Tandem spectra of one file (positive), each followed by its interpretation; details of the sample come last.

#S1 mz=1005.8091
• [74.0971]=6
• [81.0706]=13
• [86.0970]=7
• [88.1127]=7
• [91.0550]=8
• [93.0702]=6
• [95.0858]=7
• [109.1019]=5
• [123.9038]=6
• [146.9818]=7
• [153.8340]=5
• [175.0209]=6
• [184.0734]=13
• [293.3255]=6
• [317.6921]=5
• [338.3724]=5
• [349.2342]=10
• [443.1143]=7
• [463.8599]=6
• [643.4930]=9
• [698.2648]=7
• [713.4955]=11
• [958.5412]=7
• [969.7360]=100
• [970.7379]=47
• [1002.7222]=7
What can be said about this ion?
By mass alone: 109.1019 C8H13+, 95.0858 C7H11+, 93.0702 C7H9+, 91.0550 C7H7+, 88.1127 C5H14N+, 86.0970 C5H12N+, 81.0706 C6H9+, 74.0971 C4H12N+. No confident formula. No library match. Retention time: 10.3 min.

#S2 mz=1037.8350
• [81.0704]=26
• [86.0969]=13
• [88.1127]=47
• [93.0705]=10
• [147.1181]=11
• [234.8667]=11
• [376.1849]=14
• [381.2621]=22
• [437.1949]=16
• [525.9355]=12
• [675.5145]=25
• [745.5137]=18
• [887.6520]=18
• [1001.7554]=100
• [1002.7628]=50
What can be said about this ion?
By mass alone: 147.1181 C11H15+, 93.0705 C7H9+, 88.1127 C5H14N+, 86.0969 C5H12N+, 81.0704 C6H9+. No confident formula. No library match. Retention time: 10.1 min.

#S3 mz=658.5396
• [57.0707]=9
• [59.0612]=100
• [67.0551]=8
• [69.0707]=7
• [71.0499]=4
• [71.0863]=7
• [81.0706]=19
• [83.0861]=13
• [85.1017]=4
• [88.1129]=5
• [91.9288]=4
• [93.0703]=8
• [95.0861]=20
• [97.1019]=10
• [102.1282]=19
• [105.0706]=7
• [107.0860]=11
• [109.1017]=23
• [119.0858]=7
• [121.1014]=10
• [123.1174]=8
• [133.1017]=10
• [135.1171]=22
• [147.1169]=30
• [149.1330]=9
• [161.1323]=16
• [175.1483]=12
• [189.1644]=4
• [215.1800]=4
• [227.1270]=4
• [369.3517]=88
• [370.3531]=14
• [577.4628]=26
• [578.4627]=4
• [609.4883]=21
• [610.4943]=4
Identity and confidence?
Ion C41H72NO5+, likely [M+NH4]+ of C41H68O5; structure open. Likely class: Steroids and steroid derivatives. Retention time: 10.5 min.
Peak formulas, by exact mass: 609.4883 C40H65O4+ (CH7NO lost); 578.4627 C38H60NO3+ (C3H12O2 lost); 577.4628 C39H61O3+ (C2H11NO2 lost); 369.3517 C27H45+; 175.1483 C13H19+; 161.1323 C12H17+; 149.1330 C11H17+; 147.1169 C11H15+; 135.1171 C10H15+; 133.1017 C10H13+; 123.1174 C9H15+; 121.1014 C9H13+; 119.0858 C9H11+; 109.1017 C8H13+; 107.0860 C8H11+; 105.0706 C8H9+; 97.1019 C7H13+; 95.0861 C7H11+; 93.0703 C7H9+; 83.0861 C6H11+; 81.0706 C6H9+; 71.0863 C5H11+; 71.0499 C4H7O+; 69.0707 C5H9+; 67.0551 C5H7+; 57.0707 C4H9+

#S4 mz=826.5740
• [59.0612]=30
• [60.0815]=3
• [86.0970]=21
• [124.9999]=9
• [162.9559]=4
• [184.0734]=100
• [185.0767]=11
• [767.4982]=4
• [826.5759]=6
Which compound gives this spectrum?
By mass alone: 86.0970 C5H12N+, 59.0612 C2H7N2+. No confident formula. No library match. Retention time: 10.4 min.

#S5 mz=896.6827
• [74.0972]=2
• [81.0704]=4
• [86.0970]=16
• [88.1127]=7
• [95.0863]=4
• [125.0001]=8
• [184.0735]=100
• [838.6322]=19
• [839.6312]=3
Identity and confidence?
By mass alone: 88.1127 C5H14N+, 86.0970 C5H12N+. No confident formula. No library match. Retention time: 10.5 min.

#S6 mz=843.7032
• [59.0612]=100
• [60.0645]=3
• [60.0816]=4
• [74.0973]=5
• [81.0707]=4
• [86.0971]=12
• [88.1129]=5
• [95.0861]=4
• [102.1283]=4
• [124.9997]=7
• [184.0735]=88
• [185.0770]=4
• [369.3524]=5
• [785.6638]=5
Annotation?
By mass alone: 88.1129 C5H14N+, 86.0971 C5H12N+, 59.0612 C2H7N2+. No confident formula. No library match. Retention time: 10.5 min.

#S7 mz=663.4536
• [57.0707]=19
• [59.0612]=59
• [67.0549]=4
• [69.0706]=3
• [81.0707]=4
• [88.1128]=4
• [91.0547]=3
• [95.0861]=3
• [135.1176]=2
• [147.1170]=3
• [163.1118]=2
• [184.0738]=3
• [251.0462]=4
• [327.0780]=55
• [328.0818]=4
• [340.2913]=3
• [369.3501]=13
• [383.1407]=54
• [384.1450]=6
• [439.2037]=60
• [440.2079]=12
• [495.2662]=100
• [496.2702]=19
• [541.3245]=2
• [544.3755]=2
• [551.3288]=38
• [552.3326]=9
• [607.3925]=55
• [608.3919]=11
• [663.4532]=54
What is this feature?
[M+H]+ of C42H63O4P; probably Tris(2,4-di-tert-butylphenyl)phosphate, CC(C)(C)c1ccc(OP(=O)(Oc2ccc(C(C)(C)C)cc2C(C)(C)C)Oc2ccc(C(C)(C)C)cc2C(C)(C)C)c(C(C)(C)C)c1 or a near isomer. Retention time: 10.4 min.
Possible structures for C42H63O4P [M+H]+ (probability): Tris(2,4-di-tert-butylphenyl)phosphate, CC(C)(C)c1ccc(OP(=O)(Oc2ccc(C(C)(C)C)cc2C(C)(C)C)Oc2ccc(C(C)(C)C)cc2C(C)(C)C)c(C(C)(C)C)c1: 0.35; tris(3,5-ditert-butylphenyl) phosphate, CC(C)(C)c1cc(OP(=O)(Oc2cc(C(C)(C)C)cc(C(C)(C)C)c2)Oc2cc(C(C)(C)C)cc(C(C)(C)C)c2)cc(C(C)(C)C)c1: 0.05; tris[2-(2,4,4-trimethylpentan-2-yl)phenyl] phosphate, CC(C)(C)CC(C)(C)c1ccccc1OP(=O)(Oc1ccccc1C(C)(C)CC(C)(C)C)Oc1ccccc1C(C)(C)CC(C)(C)C: 0.05; something else: 0.55
Peak formulas, by exact mass: 663.4532 C42H64O4P+ precursor; 607.3925 C38H56O4P+ (C4H8 lost); 551.3288 C34H48O4P+; 495.2662 C30H40O4P+; 439.2037 C26H32O4P+; 383.1407 C22H24O4P+; 327.0780 C18H16O4P+; 251.0462 C12H12O4P+; 57.0707 C4H9+

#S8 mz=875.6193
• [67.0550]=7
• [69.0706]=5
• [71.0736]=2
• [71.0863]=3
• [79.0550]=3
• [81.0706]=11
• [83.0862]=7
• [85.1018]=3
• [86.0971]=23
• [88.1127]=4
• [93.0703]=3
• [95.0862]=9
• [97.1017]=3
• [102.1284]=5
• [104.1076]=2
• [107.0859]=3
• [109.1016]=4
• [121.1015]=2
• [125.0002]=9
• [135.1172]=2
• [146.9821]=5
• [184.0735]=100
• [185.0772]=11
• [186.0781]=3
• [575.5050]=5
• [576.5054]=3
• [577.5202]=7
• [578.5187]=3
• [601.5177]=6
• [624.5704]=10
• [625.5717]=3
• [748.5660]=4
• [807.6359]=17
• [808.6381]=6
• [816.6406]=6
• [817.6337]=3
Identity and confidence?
By mass alone: 95.0862 C7H11+, 86.0971 C5H12N+, 83.0862 C6H11+, 81.0706 C6H9+, 67.0550 C5H7+. No confident formula. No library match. Retention time: 10.5 min.

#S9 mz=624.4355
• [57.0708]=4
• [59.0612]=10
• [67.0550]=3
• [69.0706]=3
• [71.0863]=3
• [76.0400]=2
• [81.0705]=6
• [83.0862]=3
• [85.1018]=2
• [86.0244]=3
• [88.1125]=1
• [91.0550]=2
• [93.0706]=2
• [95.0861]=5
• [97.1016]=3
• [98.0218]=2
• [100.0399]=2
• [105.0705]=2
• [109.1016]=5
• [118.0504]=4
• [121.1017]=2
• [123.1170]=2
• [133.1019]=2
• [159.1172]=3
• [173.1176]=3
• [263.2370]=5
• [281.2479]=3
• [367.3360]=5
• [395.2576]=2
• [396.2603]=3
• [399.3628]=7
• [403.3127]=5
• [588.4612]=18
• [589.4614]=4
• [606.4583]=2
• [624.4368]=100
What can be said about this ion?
Best ion formula, uncertain: C34H64ClNNaO5+. Retention time: 10.4 min.
Peak formulas, by exact mass: 624.4368 C34H64ClNNaO5+ precursor; 588.4612 C34H63NNaO5+ (HCl lost); 399.3628 C26H48NaO+; 395.2576 C20H40ClO5+; 173.1176 C9H17O3+; 159.1172 C12H15+; 133.1019 C10H13+; 123.1170 C9H15+; 121.1017 C9H13+; 118.0504 C4H8NO3+; 109.1016 C8H13+; 105.0705 C8H9+; 100.0399 C4H6NO2+; 98.0218 C2H5NNaO2+; 97.1016 C7H13+; 95.0861 C7H11+; 93.0706 C7H9+; 91.0550 C7H7+; 88.1125 C5H14N+; 86.0244 C3H4NO2+; 85.1018 C6H13+; 83.0862 C6H11+; 81.0705 C6H9+; 76.0400 C2H6NO2+; 71.0863 C5H11+; 69.0706 C5H9+; 67.0550 C5H7+; 57.0708 C4H9+

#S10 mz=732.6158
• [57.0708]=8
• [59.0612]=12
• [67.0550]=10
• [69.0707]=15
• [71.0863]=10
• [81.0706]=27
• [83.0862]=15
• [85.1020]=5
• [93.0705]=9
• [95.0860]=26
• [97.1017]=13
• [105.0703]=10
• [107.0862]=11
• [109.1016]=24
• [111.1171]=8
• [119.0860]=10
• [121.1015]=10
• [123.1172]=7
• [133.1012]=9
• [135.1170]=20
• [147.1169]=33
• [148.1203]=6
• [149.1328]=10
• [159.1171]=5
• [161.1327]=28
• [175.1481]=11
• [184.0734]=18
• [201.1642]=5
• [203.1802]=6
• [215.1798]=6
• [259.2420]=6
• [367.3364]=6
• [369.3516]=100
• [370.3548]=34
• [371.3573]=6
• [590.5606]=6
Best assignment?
A weak lead: CE 18:1;O4, C45H78O6, [M+NH4]+. Retention time: 10.4 min.
Peak formulas, by exact mass: 369.3516 C27H45+; 367.3364 C27H43+; 259.2420 C19H31+; 215.1798 C16H23+; 203.1802 C15H23+; 201.1642 C15H21+; 175.1481 C13H19+; 161.1327 C12H17+; 159.1171 C12H15+; 149.1328 C11H17+; 147.1169 C11H15+; 135.1170 C10H15+; 133.1012 C10H13+; 123.1172 C9H15+; 121.1015 C9H13+; 119.0860 C9H11+; 111.1171 C8H15+; 109.1016 C8H13+; 107.0862 C8H11+; 105.0703 C8H9+; 97.1017 C7H13+; 95.0860 C7H11+; 93.0705 C7H9+; 85.1020 C6H13+; 83.0862 C6H11+; 81.0706 C6H9+; 71.0863 C5H11+; 69.0707 C5H9+; 67.0550 C5H7+; 57.0708 C4H9+

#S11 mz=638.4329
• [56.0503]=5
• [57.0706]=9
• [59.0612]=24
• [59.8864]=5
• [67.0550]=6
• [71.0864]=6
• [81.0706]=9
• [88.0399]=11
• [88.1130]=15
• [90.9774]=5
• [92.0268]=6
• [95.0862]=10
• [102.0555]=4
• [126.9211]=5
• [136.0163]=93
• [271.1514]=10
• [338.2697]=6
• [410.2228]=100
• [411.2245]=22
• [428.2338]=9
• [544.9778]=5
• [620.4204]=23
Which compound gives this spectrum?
By mass alone: 95.0862 C7H11+, 88.1130 C5H14N+, 88.0399 C3H6NO2+, 81.0706 C6H9+, 71.0864 C5H11+, 67.0550 C5H7+, 59.0612 C2H7N2+, 57.0706 C4H9+. No confident formula. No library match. Retention time: 10.2 min.

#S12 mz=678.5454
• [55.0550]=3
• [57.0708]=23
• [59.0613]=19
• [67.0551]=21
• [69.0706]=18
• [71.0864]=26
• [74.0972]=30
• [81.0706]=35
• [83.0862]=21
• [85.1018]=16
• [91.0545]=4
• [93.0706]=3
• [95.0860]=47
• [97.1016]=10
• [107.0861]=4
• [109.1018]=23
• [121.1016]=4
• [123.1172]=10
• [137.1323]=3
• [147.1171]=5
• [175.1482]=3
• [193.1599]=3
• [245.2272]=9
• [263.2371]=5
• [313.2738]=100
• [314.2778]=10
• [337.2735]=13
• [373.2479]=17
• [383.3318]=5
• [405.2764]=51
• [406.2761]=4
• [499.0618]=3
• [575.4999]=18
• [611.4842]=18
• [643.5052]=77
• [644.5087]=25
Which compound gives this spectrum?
By mass alone: 123.1172 C9H15+, 109.1018 C8H13+, 97.1016 C7H13+, 95.0860 C7H11+, 85.1018 C6H13+, 83.0862 C6H11+, 81.0706 C6H9+, 74.0972 C4H12N+, 71.0864 C5H11+, 69.0706 C5H9+, 67.0551 C5H7+, 59.0613 C2H7N2+, 57.0708 C4H9+. No confident formula. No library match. Retention time: 10.0 min.

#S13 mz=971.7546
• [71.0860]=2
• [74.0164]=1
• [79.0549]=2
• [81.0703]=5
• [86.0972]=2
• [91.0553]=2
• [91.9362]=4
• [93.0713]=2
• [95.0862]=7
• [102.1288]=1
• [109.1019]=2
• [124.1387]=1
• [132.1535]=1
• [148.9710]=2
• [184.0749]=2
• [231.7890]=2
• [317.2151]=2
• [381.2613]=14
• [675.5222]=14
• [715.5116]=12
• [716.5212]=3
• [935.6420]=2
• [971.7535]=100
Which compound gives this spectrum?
By mass alone: 109.1019 C8H13+, 102.1288 C6H16N+, 95.0862 C7H11+, 93.0713 C7H9+, 91.0553 C7H7+, 86.0972 C5H12N+, 81.0703 C6H9+, 79.0549 C6H7+, 71.0860 C5H11+. No confident formula. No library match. Retention time: 9.9 min.

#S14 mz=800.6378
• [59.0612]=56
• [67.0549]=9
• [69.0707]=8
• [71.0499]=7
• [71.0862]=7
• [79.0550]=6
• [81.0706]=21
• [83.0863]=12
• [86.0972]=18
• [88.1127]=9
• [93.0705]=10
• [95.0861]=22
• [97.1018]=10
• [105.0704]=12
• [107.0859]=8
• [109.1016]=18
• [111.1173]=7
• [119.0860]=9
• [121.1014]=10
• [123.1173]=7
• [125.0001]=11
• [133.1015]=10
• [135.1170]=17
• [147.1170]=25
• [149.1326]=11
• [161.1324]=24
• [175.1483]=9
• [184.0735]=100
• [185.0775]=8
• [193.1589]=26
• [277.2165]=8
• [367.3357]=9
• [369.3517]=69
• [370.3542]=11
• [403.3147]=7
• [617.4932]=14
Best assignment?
By mass alone: 161.1324 C12H17+, 149.1326 C11H17+, 147.1170 C11H15+, 135.1170 C10H15+, 133.1015 C10H13+, 123.1173 C9H15+, 121.1014 C9H13+, 119.0860 C9H11+, 111.1173 C8H15+, 109.1016 C8H13+, 107.0859 C8H11+, 105.0704 C8H9+, 97.1018 C7H13+, 95.0861 C7H11+, 93.0705 C7H9+, 88.1127 C5H14N+, 86.0972 C5H12N+, 83.0863 C6H11+, 81.0706 C6H9+, 79.0550 C6H7+, 71.0862 C5H11+, 71.0499 C4H7O+, 69.0707 C5H9+, 67.0549 C5H7+, 59.0612 C2H7N2+. No confident formula. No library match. Retention time: 10.4 min.

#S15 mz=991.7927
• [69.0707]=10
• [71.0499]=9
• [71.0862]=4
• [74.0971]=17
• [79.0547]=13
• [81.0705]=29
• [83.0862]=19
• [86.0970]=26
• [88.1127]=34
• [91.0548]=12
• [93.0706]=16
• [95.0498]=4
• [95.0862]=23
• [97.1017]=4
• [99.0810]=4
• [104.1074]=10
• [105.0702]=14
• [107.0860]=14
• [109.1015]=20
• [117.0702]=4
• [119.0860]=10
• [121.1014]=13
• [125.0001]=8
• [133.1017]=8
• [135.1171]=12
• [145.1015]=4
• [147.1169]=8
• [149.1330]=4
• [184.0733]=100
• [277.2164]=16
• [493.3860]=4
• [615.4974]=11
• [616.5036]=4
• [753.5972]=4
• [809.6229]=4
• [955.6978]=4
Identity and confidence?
By mass alone: 147.1169 C11H15+, 135.1171 C10H15+, 133.1017 C10H13+, 121.1014 C9H13+, 119.0860 C9H11+, 109.1015 C8H13+, 107.0860 C8H11+, 105.0702 C8H9+, 104.1074 C5H14NO+, 95.0862 C7H11+, 93.0706 C7H9+, 91.0548 C7H7+, 88.1127 C5H14N+, 86.0970 C5H12N+, 83.0862 C6H11+, 81.0705 C6H9+, 79.0547 C6H7+, 74.0971 C4H12N+, 71.0499 C4H7O+, 69.0707 C5H9+. No confident formula. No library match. Retention time: 10.6 min.

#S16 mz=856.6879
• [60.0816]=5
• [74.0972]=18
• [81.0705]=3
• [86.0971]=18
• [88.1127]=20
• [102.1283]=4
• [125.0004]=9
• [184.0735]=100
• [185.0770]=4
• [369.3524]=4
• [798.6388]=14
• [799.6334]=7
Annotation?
By mass alone: 88.1127 C5H14N+, 86.0971 C5H12N+, 74.0972 C4H12N+. No confident formula. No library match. Retention time: 10.5 min.

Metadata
Sample origin: Homo sapiens
Material: plasma
Extract: chloroform/methanol (2:1)
Dataset: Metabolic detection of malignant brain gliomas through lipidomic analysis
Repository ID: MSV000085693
